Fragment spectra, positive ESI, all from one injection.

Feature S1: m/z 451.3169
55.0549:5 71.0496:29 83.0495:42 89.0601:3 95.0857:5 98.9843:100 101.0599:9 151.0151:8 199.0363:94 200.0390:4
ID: Small ions: 101.0599 C5H9O2+, 83.0495 C5H7O+, 71.0496 C4H7O+, 55.0549 C4H7+. RT 7.9 min.

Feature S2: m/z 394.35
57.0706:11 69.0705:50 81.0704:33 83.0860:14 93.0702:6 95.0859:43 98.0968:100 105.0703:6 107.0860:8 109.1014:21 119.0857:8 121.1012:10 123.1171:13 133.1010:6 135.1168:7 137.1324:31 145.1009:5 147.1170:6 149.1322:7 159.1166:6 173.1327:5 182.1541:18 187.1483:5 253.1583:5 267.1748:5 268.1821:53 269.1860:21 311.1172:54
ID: Small ions: 173.1327 C13H17+, 159.1166 C12H15+, 149.1322 C11H17+, 147.1170 C11H15+, 145.1009 C11H13+, 137.1324 C10H17+, 133.1010 C10H13+, 123.1171 C9H15+, 119.0857 C9H11+, 109.1014 C8H13+, 107.0860 C8H11+, 105.0703 C8H9+, 98.0968 C6H12N+, 95.0859 C7H11+, 93.0702 C7H9+, 83.0860 C6H11+, 81.0704 C6H9+, 69.0705 C5H9+. RT 9.0 min.

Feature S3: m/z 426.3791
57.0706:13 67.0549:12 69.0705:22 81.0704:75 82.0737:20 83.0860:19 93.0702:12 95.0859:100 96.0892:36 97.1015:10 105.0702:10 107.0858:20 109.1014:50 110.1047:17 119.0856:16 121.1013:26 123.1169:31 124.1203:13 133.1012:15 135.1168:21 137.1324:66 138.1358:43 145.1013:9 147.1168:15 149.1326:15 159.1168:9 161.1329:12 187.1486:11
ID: Small ions: 161.1329 C12H17+, 159.1168 C12H15+, 149.1326 C11H17+, 147.1168 C11H15+, 145.1013 C11H13+, 137.1324 C10H17+, 133.1012 C10H13+, 123.1169 C9H15+, 119.0856 C9H11+, 109.1014 C8H13+, 107.0858 C8H11+, 105.0702 C8H9+, 97.1015 C7H13+, 95.0859 C7H11+, 93.0702 C7H9+, 83.0860 C6H11+, 81.0704 C6H9+, 69.0705 C5H9+, 67.0549 C5H7+. RT 7.9 min.

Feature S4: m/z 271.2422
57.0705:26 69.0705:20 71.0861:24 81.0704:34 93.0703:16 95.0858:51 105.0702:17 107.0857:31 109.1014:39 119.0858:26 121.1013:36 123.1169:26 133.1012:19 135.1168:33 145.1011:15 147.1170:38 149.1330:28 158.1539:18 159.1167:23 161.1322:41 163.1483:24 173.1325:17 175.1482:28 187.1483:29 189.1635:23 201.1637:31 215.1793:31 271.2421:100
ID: Small ions: 173.1325 C13H17+, 163.1483 C12H19+, 161.1322 C12H17+, 159.1167 C12H15+, 149.1330 C11H17+, 147.1170 C11H15+, 145.1011 C11H13+, 133.1012 C10H13+, 123.1169 C9H15+, 119.0858 C9H11+, 109.1014 C8H13+, 107.0857 C8H11+, 105.0702 C8H9+, 95.0858 C7H11+, 93.0703 C7H9+, 81.0704 C6H9+, 71.0861 C5H11+, 69.0705 C5H9+, 57.0705 C4H9+. RT 8.6 min.

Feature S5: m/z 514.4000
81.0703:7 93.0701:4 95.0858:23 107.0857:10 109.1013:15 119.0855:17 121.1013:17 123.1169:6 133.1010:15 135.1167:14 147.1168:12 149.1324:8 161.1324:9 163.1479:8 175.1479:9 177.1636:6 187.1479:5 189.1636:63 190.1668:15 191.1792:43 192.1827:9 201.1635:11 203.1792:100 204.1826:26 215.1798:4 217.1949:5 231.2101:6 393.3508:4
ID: Small ions: 163.1479 C12H19+, 161.1324 C12H17+, 149.1324 C11H17+, 147.1168 C11H15+, 133.1010 C10H13+, 123.1169 C9H15+, 119.0855 C9H11+, 109.1013 C8H13+, 107.0857 C8H11+, 95.0858 C7H11+, 81.0703 C6H9+. RT 8.0 min.

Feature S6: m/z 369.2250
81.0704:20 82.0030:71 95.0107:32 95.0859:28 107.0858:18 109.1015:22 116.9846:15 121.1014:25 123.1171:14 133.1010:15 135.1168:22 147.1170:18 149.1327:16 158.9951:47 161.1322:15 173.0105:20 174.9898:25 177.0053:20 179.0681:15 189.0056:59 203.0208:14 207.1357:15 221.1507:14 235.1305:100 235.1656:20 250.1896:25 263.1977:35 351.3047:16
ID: Small ions: 161.1322 C12H17+, 149.1327 C11H17+, 147.1170 C11H15+, 133.1010 C10H13+, 123.1171 C9H15+, 109.1015 C8H13+, 107.0858 C8H11+, 95.0859 C7H11+, 81.0704 C6H9+. RT 7.7 min.

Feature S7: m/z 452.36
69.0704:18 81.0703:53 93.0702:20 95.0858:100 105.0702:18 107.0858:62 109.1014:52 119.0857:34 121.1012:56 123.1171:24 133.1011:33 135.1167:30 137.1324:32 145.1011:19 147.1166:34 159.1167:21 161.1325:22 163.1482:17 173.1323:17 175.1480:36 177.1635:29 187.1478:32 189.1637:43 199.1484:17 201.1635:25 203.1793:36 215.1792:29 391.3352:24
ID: Tentative composition C31H47O2+. What was isolated is the M+1 isotope of that ion. RT 8.4 min.

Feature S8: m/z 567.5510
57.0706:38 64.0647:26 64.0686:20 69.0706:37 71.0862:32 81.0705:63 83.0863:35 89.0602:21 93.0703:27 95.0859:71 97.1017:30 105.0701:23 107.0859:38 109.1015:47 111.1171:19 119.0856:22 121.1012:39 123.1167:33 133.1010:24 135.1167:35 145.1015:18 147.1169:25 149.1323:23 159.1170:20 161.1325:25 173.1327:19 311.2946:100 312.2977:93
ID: Small ions: 173.1327 C13H17+, 161.1325 C12H17+, 159.1170 C12H15+, 149.1323 C11H17+, 147.1169 C11H15+, 145.1015 C11H13+, 133.1010 C10H13+, 123.1167 C9H15+, 119.0856 C9H11+, 111.1171 C8H15+, 109.1015 C8H13+, 107.0859 C8H11+, 105.0701 C8H9+, 97.1017 C7H13+, 95.0859 C7H11+, 93.0703 C7H9+, 89.0602 C4H9O2+, 81.0705 C6H9+, 71.0862 C5H11+. Often a marker: 89.0602 (polyethylene glycol unit); isomers are possible. RT 8.4 min.

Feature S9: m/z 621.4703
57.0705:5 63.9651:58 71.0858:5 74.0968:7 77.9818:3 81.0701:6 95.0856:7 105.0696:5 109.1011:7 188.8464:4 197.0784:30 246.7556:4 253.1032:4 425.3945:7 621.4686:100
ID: Small ions: 109.1011 C8H13+, 105.0696 C8H9+, 95.0856 C7H11+, 81.0701 C6H9+, 74.0968 C4H12N+, 71.0858 C5H11+, 57.0705 C4H9+. RT 9.5 min.

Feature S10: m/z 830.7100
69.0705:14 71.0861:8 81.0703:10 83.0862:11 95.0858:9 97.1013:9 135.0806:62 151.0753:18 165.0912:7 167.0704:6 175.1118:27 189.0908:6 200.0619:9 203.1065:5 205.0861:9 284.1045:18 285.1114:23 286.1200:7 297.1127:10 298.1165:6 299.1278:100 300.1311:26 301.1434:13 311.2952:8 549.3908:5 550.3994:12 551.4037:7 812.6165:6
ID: Tentative composition C56H93O4+. What was isolated is the M+1 isotope of that ion. RT 9.0 min.

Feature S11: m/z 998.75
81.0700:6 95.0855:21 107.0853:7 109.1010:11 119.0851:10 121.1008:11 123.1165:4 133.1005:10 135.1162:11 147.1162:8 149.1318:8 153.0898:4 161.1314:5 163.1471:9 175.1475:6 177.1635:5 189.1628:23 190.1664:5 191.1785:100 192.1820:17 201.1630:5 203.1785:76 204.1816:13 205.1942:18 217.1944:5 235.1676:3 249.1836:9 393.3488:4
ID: Small ions: 119.0851 C9H11+, 109.1010 C8H13+, 107.0853 C8H11+, 95.0855 C7H11+, 81.0700 C6H9+. RT 7.8 min.

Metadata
Organism or sample type: Euphorbiaceae
Mass spectrometer: Q-Exactive Plus
Preparation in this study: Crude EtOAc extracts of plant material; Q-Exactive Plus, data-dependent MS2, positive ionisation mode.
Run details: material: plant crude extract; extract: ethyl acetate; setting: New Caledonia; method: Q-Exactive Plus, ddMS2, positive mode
Dataset: New Caledonian Euphorbiaceae part1
